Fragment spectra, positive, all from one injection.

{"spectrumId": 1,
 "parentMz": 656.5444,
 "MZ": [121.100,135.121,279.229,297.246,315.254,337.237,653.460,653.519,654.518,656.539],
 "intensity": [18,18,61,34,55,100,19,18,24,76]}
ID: Unassigned. It comes off at 10.8 min.

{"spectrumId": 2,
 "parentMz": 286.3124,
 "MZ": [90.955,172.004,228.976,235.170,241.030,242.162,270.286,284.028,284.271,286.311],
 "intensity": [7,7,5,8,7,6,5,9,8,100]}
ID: Tentative composition C18H40NO+. A better scan would help confirm this. It comes off at 10.8 min.

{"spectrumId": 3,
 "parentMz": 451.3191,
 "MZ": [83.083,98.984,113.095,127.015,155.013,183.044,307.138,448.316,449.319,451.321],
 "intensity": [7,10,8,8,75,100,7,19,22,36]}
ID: Tentative composition C23H48O6P+. A better scan would help confirm this. It comes off at 10.9 min.

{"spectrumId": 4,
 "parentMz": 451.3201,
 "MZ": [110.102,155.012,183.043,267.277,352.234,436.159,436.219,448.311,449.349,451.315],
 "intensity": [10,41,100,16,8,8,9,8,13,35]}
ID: Tentatively the lipid LPA O-20:1 (C23H47O6P, [M+H]+). A better scan would help confirm this. It comes off at 10.9 min.
Peak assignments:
- 155.012 C3H8O5P+
- 183.043 C5H12O5P+

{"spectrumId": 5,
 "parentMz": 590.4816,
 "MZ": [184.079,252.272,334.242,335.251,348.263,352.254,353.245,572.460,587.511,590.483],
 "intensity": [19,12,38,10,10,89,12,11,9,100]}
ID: Tentative composition C33H68NO5S+. A better scan would help confirm this. It comes off at 10.9 min.
Peak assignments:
- 184.079 C9H14NOS+
- 252.272 C17H34N+
- 334.242 C17H36NO3S+
- 352.254 C17H38NO4S+
- 590.483 precursor
Chance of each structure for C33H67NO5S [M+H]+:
- 0.14 2-(hexadecanoylamino)-3-hydroxyheptadecane-1-sulfonic acid, CCCCCCCCCCCCCCCC(=O)NC(CS(=O)(=O)O)C(O)CCCCCCCCCCCCCC
- 0.86 something else

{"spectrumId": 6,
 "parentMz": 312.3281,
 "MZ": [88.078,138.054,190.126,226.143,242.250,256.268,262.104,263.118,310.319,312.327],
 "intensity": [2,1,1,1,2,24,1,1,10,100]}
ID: Tentative composition C20H42NO+. A better scan would help confirm this. It comes off at 10.9 min.

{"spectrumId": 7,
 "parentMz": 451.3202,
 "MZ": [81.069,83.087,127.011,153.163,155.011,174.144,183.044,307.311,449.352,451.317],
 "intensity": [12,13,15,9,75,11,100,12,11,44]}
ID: Tentative composition C23H48O6P+. A better scan would help confirm this. It comes off at 10.9 min.
Peak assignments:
- 81.069 C6H9+
- 83.087 C6H11+
- 155.011 C3H8O5P+
- 451.317 precursor

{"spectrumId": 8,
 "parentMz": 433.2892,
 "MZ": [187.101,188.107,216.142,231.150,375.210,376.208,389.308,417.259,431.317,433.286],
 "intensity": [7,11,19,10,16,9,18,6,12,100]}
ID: Tentative composition C28H37N2O2+. A better scan would help confirm this. It comes off at 10.9 min.

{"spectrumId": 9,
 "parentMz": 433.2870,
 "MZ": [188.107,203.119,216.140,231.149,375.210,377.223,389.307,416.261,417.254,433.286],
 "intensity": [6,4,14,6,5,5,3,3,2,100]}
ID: [M+H]+ of C28H36N2O2; best candidate, uncertain: CCOc1ccc2c(c1)C(C)=CC(C)(C)N2c1cc(OCC)cc2c1NC(C)(C)C=C2C. It comes off at 10.9 min.
Peak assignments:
- 188.107 C12H14NO+
- 203.119 C12H15N2O+
- 216.140 C14H18NO+
- 231.149 C14H19N2O+
- 375.210 C24H27N2O2+ (C4H10 lost)
- 377.223 C24H29N2O2+ (C4H8 lost)
- 416.261 C28H34NO2+ (NH3 lost)
- 417.254 C27H33N2O2+ (CH4 lost)
- 433.286 precursor
Chance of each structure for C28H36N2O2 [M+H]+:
- 0.69 CCOc1ccc2c(c1)C(C)=CC(C)(C)N2c1cc(OCC)cc2c1NC(C)(C)C=C2C
- 0.31 something else

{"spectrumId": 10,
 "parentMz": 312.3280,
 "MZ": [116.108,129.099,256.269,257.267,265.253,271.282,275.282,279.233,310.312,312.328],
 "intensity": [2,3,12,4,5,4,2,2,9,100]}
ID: Tentative composition C20H42NO+. A better scan would help confirm this. It comes off at 10.9 min.

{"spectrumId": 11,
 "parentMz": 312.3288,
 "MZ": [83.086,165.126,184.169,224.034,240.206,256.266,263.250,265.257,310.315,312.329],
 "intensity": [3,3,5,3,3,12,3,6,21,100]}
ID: Tentative composition C20H42NO+. A better scan would help confirm this. It comes off at 10.9 min.

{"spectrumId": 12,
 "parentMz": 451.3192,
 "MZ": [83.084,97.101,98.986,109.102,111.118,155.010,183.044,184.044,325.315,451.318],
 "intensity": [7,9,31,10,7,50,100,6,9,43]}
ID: Tentative composition C23H48O6P+. A better scan would help confirm this. It comes off at 10.9 min.

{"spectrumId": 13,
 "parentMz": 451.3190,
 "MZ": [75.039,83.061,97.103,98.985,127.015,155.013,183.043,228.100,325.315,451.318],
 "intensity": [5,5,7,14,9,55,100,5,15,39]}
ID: Tentative composition C23H48O6P+. A better scan would help confirm this. It comes off at 11.0 min.
Peak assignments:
- 97.103 C7H13+
- 98.985 H4O4P+
- 183.043 C5H12O5P+
- 325.315 C21H41O2+
- 451.318 precursor

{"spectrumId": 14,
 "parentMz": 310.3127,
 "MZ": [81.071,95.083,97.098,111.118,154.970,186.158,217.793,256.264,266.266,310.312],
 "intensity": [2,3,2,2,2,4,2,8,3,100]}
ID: Tentative composition C20H40NO+. A better scan would help confirm this. It comes off at 11.0 min.

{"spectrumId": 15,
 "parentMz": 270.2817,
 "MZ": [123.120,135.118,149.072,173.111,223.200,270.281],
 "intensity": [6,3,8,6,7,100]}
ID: Tentative composition C17H36NO+. A better scan would help confirm this. It comes off at 11.0 min.

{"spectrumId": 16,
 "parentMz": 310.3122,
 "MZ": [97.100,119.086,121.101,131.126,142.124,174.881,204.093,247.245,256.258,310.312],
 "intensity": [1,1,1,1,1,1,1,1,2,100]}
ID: Tentative composition C20H40NO+. A better scan would help confirm this. It comes off at 11.0 min.

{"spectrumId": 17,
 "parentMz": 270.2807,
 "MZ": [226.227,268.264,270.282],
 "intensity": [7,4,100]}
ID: Tentative composition C17H36NO+. A better scan would help confirm this. It comes off at 11.0 min.

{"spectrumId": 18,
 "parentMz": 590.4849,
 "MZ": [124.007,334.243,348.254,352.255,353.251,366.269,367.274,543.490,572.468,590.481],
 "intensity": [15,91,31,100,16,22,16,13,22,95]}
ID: Likely formula C33H67NO5S ([M+H]+, ion C33H68NO5S+). A better scan would help confirm this. It comes off at 11.0 min.
Peak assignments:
- 124.007 C2H6NO3S+
- 334.243 C17H36NO3S+
- 352.255 C17H38NO4S+
- 366.269 C18H40NO4S+
- 590.481 precursor
Chance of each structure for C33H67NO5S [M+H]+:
- 0.28 2-(hexadecanoylamino)-3-hydroxyheptadecane-1-sulfonic acid, CCCCCCCCCCCCCCCC(=O)NC(CS(=O)(=O)O)C(O)CCCCCCCCCCCCCC
- 0.04 3-hydroxy-2-(pentadecanoylamino)octadecane-1-sulfonic acid, CCCCCCCCCCCCCCCC(O)C(CS(=O)(=O)O)NC(=O)CCCCCCCCCCCCCC
- 0.68 something else

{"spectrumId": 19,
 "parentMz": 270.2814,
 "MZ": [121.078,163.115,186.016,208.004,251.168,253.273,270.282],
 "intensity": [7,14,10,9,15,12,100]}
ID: Tentative composition C17H36NO+. A better scan would help confirm this. It comes off at 11.0 min.

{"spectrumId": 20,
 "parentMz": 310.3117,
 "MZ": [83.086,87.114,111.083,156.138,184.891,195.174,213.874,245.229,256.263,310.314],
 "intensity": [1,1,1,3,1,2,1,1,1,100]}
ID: Likely formula C20H39NO ([M+H]+, ion C20H40NO+). It comes off at 11.0 min.

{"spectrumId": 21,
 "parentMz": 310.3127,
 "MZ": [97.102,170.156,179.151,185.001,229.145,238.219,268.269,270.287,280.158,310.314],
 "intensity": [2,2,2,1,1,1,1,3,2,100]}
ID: Tentative composition C20H40NO+. A better scan would help confirm this. It comes off at 11.0 min.

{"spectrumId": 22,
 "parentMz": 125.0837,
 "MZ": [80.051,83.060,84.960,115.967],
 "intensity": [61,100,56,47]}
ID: Tentative composition C5H9N4+. A better scan would help confirm this. It comes off at 11.0 min.

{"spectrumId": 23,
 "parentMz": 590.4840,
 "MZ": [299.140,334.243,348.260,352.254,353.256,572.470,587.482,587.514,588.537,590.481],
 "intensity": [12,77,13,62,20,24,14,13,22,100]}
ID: Likely formula C33H67NO5S ([M+H]+, ion C33H68NO5S+). A better scan would help confirm this. It comes off at 11.1 min.
Peak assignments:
- 334.243 C17H36NO3S+
- 348.260 C18H38NO3S+
- 352.254 C17H38NO4S+
- 572.470 C33H66NO4S+ (H2O lost)
- 590.481 precursor
Chance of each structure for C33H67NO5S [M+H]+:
- 0.28 2-(hexadecanoylamino)-3-hydroxyheptadecane-1-sulfonic acid, CCCCCCCCCCCCCCCC(=O)NC(CS(=O)(=O)O)C(O)CCCCCCCCCCCCCC
- 0.04 3-hydroxy-2-(pentadecanoylamino)octadecane-1-sulfonic acid, CCCCCCCCCCCCCCCC(O)C(CS(=O)(=O)O)NC(=O)CCCCCCCCCCCCCC
- 0.68 something else

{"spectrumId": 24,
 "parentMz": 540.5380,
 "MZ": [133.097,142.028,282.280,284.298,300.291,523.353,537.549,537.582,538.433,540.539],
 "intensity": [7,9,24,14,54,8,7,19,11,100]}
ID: Composition C34H70NO3+; not identified further. A better scan would help confirm this. It comes off at 11.1 min.

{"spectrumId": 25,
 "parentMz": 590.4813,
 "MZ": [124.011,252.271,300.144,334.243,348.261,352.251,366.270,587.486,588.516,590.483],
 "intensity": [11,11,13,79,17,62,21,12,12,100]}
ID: Likely formula C33H67NO5S ([M+H]+, ion C33H68NO5S+). Class: Fatty Acyls. It comes off at 11.1 min.
Peak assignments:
- 252.271 C17H34N+
- 334.243 C17H36NO3S+
- 348.261 C18H38NO3S+
- 352.251 C17H38NO4S+
- 366.270 C18H40NO4S+
- 590.483 precursor
Chance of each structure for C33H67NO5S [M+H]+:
- 0.38 2-(hexadecanoylamino)-3-hydroxyheptadecane-1-sulfonic acid, CCCCCCCCCCCCCCCC(=O)NC(CS(=O)(=O)O)C(O)CCCCCCCCCCCCCC
- 0.08 3-hydroxy-2-(pentadecanoylamino)octadecane-1-sulfonic acid, CCCCCCCCCCCCCCCC(O)C(CS(=O)(=O)O)NC(=O)CCCCCCCCCCCCCC
- 0.54 something else

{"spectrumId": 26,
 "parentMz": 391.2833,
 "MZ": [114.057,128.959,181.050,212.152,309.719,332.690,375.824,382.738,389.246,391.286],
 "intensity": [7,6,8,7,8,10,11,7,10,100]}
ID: Tentative composition C22H40NaO4+. This ion alone may not settle the call. It comes off at 11.1 min.

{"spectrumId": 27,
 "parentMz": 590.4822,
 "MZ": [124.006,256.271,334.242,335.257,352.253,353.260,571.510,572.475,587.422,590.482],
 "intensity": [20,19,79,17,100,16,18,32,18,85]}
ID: Likely formula C33H67NO5S ([M+H]+, ion C33H68NO5S+). It comes off at 11.1 min.
Peak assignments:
- 124.006 C2H6NO3S+
- 334.242 C17H36NO3S+
- 352.253 C17H38NO4S+
- 572.475 C33H66NO4S+ (H2O lost)
- 590.482 precursor
Chance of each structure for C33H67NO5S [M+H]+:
- 0.38 2-(hexadecanoylamino)-3-hydroxyheptadecane-1-sulfonic acid, CCCCCCCCCCCCCCCC(=O)NC(CS(=O)(=O)O)C(O)CCCCCCCCCCCCCC
- 0.05 3-hydroxy-2-(pentadecanoylamino)octadecane-1-sulfonic acid, CCCCCCCCCCCCCCCC(O)C(CS(=O)(=O)O)NC(=O)CCCCCCCCCCCCCC
- 0.57 something else

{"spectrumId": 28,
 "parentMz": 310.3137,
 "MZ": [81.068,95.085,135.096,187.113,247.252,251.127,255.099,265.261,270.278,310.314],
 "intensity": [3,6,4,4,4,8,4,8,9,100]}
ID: Tentative composition C20H40NO+. A better scan would help confirm this. It comes off at 11.1 min.

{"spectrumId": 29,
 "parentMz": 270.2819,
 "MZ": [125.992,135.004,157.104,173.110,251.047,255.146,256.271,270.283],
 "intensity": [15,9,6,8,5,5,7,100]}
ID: Tentative composition C17H36NO+. A better scan would help confirm this. It comes off at 11.2 min.

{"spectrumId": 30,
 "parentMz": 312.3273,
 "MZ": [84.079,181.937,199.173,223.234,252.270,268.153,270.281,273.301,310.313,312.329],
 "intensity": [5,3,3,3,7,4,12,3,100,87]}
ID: Tentative composition C20H42NO+. It comes off at 11.2 min.

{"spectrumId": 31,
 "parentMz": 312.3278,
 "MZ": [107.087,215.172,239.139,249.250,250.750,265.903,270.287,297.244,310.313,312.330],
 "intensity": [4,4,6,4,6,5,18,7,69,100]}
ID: Tentative composition C20H42NO+. A better scan would help confirm this. It comes off at 11.2 min.

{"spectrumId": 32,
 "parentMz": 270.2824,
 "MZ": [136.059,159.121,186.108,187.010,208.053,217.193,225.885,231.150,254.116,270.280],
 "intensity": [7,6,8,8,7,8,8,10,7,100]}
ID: Tentative composition C17H36NO+. A better scan would help confirm this. It comes off at 11.2 min.

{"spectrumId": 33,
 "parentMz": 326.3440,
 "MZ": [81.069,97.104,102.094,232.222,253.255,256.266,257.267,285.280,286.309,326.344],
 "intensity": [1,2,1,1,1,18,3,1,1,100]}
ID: [M+H]+ of C21H43NO; a weak lead is amylamine-C16:0, CCCCCCCCCCCCCCCC(=O)NCCCCC or something close to it. A better scan would help confirm this. It comes off at 11.2 min.
Peak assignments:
- 81.069 C6H9+
- 253.255 C17H33O+ (C4H11N lost)
- 256.266 C16H34NO+ (C5H10 lost)
- 326.344 precursor
Chance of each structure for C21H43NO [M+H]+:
- 0.11 amylamine-C16:0, CCCCCCCCCCCCCCCC(=O)NCCCCC
- 0.05 N-pentan-3-ylhexadecanamide, CCCCCCCCCCCCCCCC(=O)NC(CC)CC
- 0.84 something else

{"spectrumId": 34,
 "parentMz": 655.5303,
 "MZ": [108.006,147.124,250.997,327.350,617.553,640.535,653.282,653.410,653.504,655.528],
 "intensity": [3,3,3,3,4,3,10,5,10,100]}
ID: Fragments with one fitting formula: 147.124 C5H15N4O+. It comes off at 11.2 min.

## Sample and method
Organism: Mus musculus
Mass spectrometer: maXis
Sample: treatment: normal chow diet; time: 6 months; material: feces; health: CD8KO; genotype: Cd8a knockout; extract: ethanol-water (9:1); method: reverse phase C18, ESI positive, maXis Impact HD; antibiotics: none; strain: C57Bl/6
Data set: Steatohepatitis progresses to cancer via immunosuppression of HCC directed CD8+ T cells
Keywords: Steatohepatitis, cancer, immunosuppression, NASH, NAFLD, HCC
